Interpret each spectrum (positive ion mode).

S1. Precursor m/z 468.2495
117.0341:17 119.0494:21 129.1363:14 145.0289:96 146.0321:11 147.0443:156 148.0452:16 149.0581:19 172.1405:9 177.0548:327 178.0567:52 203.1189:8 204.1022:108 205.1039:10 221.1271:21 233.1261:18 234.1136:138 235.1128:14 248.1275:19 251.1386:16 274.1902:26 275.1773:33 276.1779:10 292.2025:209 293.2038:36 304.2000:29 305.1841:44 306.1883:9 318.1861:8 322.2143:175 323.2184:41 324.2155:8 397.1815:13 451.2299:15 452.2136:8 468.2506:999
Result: [M+H]+ of C26H33N3O5; a weak lead is COc1cc(C=CC(=O)NCCCCN(CCCN)C(=O)C=Cc2ccc(O)cc2)ccc1O or something close to it. Class: Cinnamic acids and derivatives. Retention time: 171 s.
Candidates for C26H33N3O5 [M+H]+, with the chance of each: 0.12 COc1cc(C=CC(=O)NCCCCN(CCCN)C(=O)C=Cc2ccc(O)cc2)ccc1O | 0.11 COc1cc(C=CC(=O)NCCCCNCCCNC(=O)C=Cc2ccc(O)cc2)ccc1O | 0.10 COc1cc(C=CC(=O)N(CCCCN)CCCNC(=O)C=Cc2ccc(O)cc2)ccc1O | 0.05 COc1cc(C=CC(=O)NCCCNCCCCNC(=O)C=Cc2ccc(O)cc2)ccc1O | 0.62 none of these
Annotated peaks: 117.0341: C8H5O+ | 119.0494: C8H7O+ | 145.0289: C9H5O2+ | 147.0443: C9H7O2+ | 177.0548: C10H9O3+ | 204.1022: C12H14NO2+ | 221.1271: C12H17N2O2+ | 234.1136: C13H16NO3+ | 235.1128: C17H15O+ | 248.1275: C14H18NO3+ | 251.1386: C13H19N2O3+ | 274.1902: C16H24N3O+ | 292.2025: C16H26N3O2+ | 305.1841: C17H25N2O3+ | 468.2506: C26H34N3O5+ (precursor)

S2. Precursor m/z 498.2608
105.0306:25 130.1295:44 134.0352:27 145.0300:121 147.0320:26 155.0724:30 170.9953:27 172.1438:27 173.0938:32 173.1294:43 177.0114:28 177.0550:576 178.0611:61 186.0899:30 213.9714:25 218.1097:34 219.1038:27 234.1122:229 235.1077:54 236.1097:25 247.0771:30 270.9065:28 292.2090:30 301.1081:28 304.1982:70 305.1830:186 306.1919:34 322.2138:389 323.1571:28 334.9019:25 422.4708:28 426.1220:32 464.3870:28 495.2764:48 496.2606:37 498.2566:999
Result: Likely Di-feruloyl-spermidine, COc1cc(C=CC(=O)NCCCCNCCCNC(=O)C=Cc2ccc(O)c(OC)c2)ccc1O or a close isomer (C27H35N3O6, [M+H]+). Retention time: 173 s.
Candidates for C27H35N3O6 [M+H]+, with the chance of each: 0.45 Di-feruloyl-spermidine, COc1cc(C=CC(=O)NCCCCNCCCNC(=O)C=Cc2ccc(O)c(OC)c2)ccc1O | 0.06 COc1cc(C=CC(=O)N(CCCCNCCCN)C(=O)C=Cc2ccc(O)c(OC)c2)ccc1O | 0.06 COc1cc(C=CC(=O)NCCCCN(CCCN)C(=O)C=Cc2ccc(O)c(OC)c2)ccc1O | 0.06 COc1cc(C=CC(=O)NCCCN(CCCCN)C(=O)C=Cc2ccc(O)c(OC)c2)ccc1O | 0.37 none of these
Annotated peaks: 134.0352: C6H4N3O+ | 172.1438: C8H18N3O+ | 173.1294: C8H17N2O2+ | 177.0550: C10H9O3+ | 234.1122: C13H16NO3+ | 235.1077: C12H15N2O3+ | 301.1081: C17H17O5+ | 306.1919: C14H28NO6+ | 498.2566: C27H36N3O6+ (precursor)

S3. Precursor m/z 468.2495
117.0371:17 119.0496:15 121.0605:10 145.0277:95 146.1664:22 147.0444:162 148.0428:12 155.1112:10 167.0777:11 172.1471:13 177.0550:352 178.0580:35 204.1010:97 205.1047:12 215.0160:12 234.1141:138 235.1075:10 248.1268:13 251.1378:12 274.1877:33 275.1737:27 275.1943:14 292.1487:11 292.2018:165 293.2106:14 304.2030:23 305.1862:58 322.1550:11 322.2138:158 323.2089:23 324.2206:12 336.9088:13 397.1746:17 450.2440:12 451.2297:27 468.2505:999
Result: [M+H]+ of C26H33N3O5; a weak lead is COc1cc(C=CC(=O)NCCCCN(CCCN)C(=O)C=Cc2ccc(O)cc2)ccc1O or something close to it. Class: Cinnamic acids and derivatives. Retention time: 172 s.
Candidates for C26H33N3O5 [M+H]+, with the chance of each: 0.12 COc1cc(C=CC(=O)NCCCCN(CCCN)C(=O)C=Cc2ccc(O)cc2)ccc1O | 0.11 COc1cc(C=CC(=O)NCCCCNCCCNC(=O)C=Cc2ccc(O)cc2)ccc1O | 0.10 COc1cc(C=CC(=O)N(CCCCN)CCCNC(=O)C=Cc2ccc(O)cc2)ccc1O | 0.05 COc1cc(C=CC(=O)NCCCNCCCCNC(=O)C=Cc2ccc(O)cc2)ccc1O | 0.62 none of these
Annotated peaks: 119.0496: C8H7O+ | 145.0277: C9H5O2+ | 147.0444: C9H7O2+ | 177.0550: C10H9O3+ | 204.1010: C12H14NO2+ | 234.1141: C16H14N2+• | 275.1737: C16H23N2O2+ | 292.2018: C16H26N3O2+ | 304.2030: C17H26N3O2+ | 305.1862: C17H25N2O3+ | 397.1746: C22H25N2O5+ (C4H9N lost) | 468.2505: C26H34N3O5+ (precursor)

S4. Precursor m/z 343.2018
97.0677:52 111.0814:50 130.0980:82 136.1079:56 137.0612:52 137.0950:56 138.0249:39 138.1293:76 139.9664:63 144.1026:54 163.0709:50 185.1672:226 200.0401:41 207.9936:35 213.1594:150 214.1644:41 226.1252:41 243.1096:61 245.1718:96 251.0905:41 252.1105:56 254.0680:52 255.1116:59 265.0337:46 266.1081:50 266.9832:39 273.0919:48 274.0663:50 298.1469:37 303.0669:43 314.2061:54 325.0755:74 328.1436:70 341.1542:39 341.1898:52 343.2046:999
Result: Fragments with one fitting formula: 144.1026 C7H14NO2+, 111.0814 C7H11O+. Retention time: 164 s.

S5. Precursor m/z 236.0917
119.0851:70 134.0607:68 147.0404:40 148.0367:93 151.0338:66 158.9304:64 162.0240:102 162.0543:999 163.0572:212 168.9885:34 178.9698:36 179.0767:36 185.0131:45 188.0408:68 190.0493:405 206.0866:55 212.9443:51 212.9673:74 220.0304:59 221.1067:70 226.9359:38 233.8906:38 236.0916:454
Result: Ion C12H14NO4+, likely [M+H]+ of C12H13NO4; structure open. This scan alone may not settle the call. Retention time: 175 s.
Annotated peaks: 119.0851: C9H11+ | 134.0607: C8H8NO+ | 162.0543: C9H8NO2+ (C3H6O2 lost) | 190.0493: C10H8NO3+ (C2H6O lost) | 236.0916: C12H14NO4+ (precursor)

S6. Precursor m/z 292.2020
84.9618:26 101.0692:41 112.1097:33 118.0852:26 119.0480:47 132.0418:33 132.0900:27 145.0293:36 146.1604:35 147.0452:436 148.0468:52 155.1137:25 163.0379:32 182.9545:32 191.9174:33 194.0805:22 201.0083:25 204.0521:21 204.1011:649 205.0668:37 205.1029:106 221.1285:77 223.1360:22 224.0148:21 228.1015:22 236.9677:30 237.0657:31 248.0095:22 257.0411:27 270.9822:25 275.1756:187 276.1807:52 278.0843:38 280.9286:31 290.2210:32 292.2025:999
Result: Ion C16H26N3O2+, likely [M+H]+ of C16H25N3O2; structure open. This scan alone may not settle the call. Retention time: 168 s.
Candidates for C16H25N3O2 [M+H]+, with the chance of each: 0.09 NCCCCNCCCNC(=O)C=Cc1ccc(O)cc1 (in silico) | 0.04 NCCCCNCCCNC(=O)C=Cc1cccc(O)c1 (in silico) | 0.04 p-Coumaroyl spermidine, NCCCNCCCCNC(=O)C=Cc1ccc(O)cc1 | 0.83 none of these
Annotated peaks: 145.0293: C9H5O2+ | 204.1011: C12H14NO2+ (C4H12N2 lost) | 221.1285: C12H17N2O2+ (C4H9N lost) | 275.1756: C16H23N2O2+ (NH3 lost) | 292.2025: C16H26N3O2+ (precursor)

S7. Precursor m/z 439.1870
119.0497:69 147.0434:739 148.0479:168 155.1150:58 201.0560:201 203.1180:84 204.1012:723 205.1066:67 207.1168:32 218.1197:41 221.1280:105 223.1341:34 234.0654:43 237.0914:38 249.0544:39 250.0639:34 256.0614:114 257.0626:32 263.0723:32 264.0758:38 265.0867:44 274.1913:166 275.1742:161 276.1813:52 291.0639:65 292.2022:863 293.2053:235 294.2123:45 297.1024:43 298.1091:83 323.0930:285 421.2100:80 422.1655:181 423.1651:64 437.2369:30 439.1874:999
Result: Ion formula probably C24H27N2O6+. This scan alone may not settle the call. Retention time: 163 s.
Annotated peaks: 119.0497: C8H7O+ | 147.0434: C9H7O2+ | 203.1180: C12H15N2O+ | 204.1012: C12H14NO2+ | 221.1280: C12H17N2O2+ | 237.0914: C16H13O2+ | 249.0544: C16H9O3+ | 256.0614: C14H10NO4+ | 265.0867: C17H13O3+ | 275.1742: C16H23N2O2+ | 291.0639: C18H11O4+ | 298.1091: C17H16NO4+ | 323.0930: C19H15O5+ | 439.1874: C24H27N2O6+ (precursor)

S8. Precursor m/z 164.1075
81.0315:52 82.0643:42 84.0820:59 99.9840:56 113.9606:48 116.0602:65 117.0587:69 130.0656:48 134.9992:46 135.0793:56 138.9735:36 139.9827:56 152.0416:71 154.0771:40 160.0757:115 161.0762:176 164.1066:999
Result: Ion formula probably C10H14NO+. This scan alone may not settle the call. Retention time: 157 s.

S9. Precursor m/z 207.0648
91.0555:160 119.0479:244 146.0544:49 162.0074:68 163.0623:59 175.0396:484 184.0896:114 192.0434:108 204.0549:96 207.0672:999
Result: Mass differences fit CH4O to 175.0396, C2H7N to 162.0074. Retention time: 161 s.

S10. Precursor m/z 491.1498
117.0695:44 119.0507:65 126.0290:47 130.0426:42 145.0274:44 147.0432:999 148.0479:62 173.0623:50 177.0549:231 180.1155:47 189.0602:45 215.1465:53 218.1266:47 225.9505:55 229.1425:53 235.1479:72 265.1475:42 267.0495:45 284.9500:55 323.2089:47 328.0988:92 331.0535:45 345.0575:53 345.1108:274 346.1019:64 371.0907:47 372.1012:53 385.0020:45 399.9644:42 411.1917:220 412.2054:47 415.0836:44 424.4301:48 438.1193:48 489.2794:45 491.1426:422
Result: Ion formula probably C23H27N2O8S+. Retention time: 180 s.
Annotated peaks: 117.0695: C9H9+ | 145.0274: C9H5O2+ | 147.0432: C9H7O2+ | 173.0623: C8H13O2S+ | 177.0549: C10H9O3+ | 229.1425: C12H21O4+ | 267.0495: C12H11O7+ | 328.0988: C18H18NO3S+ | 345.0575: C21H13O3S+ | 371.0907: C15H19N2O7S+ | 411.1917: C23H27N2O5+ (SO3 lost) | 415.0836: C21H19O7S+ (C2H8N2O lost) | 438.1193: C20H24NO8S+ (C3H3N lost) | 491.1426: C23H27N2O8S+ (precursor)

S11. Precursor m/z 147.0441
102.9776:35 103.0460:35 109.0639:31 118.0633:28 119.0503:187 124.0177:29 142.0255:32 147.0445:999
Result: Ion formula C9H7O2+; adduct and structure open. Possibly formed in the source. Retention time: 167 s.

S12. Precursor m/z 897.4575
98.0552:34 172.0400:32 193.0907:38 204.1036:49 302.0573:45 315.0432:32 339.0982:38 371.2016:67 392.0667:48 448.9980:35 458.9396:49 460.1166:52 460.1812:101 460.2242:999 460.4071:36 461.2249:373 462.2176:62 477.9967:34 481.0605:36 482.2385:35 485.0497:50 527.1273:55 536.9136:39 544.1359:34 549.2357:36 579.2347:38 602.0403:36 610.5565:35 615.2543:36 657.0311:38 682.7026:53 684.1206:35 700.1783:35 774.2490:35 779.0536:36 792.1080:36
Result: [2M+Na]+ of C25H31N3O4; best candidate, uncertain: Dicoumaroyl Spermidine, O=C(C=Cc1ccc(O)cc1)NCCCCNCCCNC(=O)C=Cc1ccc(O)cc1. Another ion of the same compound would help confirm this. Retention time: 168 s.
Annotated peaks: 527.1273: C24H20N6NaO7+

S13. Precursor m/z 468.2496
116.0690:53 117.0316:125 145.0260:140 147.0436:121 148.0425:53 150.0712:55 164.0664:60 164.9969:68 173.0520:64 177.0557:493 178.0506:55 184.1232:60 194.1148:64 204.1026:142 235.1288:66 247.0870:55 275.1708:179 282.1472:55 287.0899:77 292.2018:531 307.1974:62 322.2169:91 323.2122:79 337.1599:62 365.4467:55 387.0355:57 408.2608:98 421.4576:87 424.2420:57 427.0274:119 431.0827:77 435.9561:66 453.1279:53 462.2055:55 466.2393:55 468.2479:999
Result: Ion C26H34N3O5+, likely [M+H]+ of C26H33N3O5; structure open. Retention time: 165 s.

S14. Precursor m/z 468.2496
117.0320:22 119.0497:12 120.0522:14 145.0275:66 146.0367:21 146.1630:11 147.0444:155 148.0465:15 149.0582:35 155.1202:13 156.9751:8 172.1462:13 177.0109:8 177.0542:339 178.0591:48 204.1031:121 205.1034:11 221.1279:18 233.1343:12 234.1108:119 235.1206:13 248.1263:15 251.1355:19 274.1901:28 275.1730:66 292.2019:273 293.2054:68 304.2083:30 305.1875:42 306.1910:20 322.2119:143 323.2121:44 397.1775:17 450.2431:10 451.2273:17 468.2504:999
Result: [M+H]+ of C26H33N3O5; a weak lead is COc1cc(C=CC(=O)NCCCCN(CCCN)C(=O)C=Cc2ccc(O)cc2)ccc1O or something close to it. Class: Cinnamic acids and derivatives. Retention time: 170 s.
Candidates for C26H33N3O5 [M+H]+, with the chance of each: 0.12 COc1cc(C=CC(=O)NCCCCN(CCCN)C(=O)C=Cc2ccc(O)cc2)ccc1O | 0.11 COc1cc(C=CC(=O)NCCCCNCCCNC(=O)C=Cc2ccc(O)cc2)ccc1O | 0.10 COc1cc(C=CC(=O)N(CCCCN)CCCNC(=O)C=Cc2ccc(O)cc2)ccc1O | 0.05 COc1cc(C=CC(=O)NCCCNCCCCNC(=O)C=Cc2ccc(O)cc2)ccc1O | 0.62 none of these
Annotated peaks: 145.0275: C9H5O2+ | 147.0444: C9H7O2+ | 149.0582: C7H7N3O+• | 177.0542: C10H9O3+ | 204.1031: C12H14NO2+ | 221.1279: C12H17N2O2+ | 274.1901: C16H24N3O+ | 292.2019: C16H26N3O2+ | 305.1875: C17H25N2O3+ | 322.2119: C17H28N3O3+ | 323.2121: C21H27N2O+ | 397.1775: C22H25N2O5+ (C4H9N lost) | 468.2504: C26H34N3O5+ (precursor)

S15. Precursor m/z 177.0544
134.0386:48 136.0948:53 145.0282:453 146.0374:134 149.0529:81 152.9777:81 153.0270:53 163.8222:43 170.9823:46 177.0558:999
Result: Ion C10H9O3+, likely [M+H]+ of C10H8O3; structure open. Retention time: 158 s.

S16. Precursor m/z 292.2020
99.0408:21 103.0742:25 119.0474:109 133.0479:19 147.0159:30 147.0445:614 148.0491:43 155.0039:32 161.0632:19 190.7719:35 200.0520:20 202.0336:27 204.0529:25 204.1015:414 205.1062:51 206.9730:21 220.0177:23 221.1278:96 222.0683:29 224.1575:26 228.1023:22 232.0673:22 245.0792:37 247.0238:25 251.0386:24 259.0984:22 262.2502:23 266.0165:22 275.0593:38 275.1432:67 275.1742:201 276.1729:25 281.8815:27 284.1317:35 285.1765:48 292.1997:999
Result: Formula candidates: C16H26N3O2+ 0.94. Top candidate: [M+H]+ of C16H25N3O2. Assuming C16H26N3O2+: peaks explained: 275.1742 C16H23N2O2+, 221.1278 C12H17N2O2+, 204.1015 C12H14NO2+, 147.0445 C9H7O2+. Mass differences fit NH3 to 275.1742. Retention time: 167 s.

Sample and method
Organism: Homo sapiens
Mass spectrometer: impact
Study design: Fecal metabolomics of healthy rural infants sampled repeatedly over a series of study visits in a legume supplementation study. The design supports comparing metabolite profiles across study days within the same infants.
Sample: clinical group: healthy; time: day 18; material: feces; extract: ethanol-water (9:1); method: C18 reverse phase, ESI positive, Maxis Impact HD
Study: Malawi Legume Study
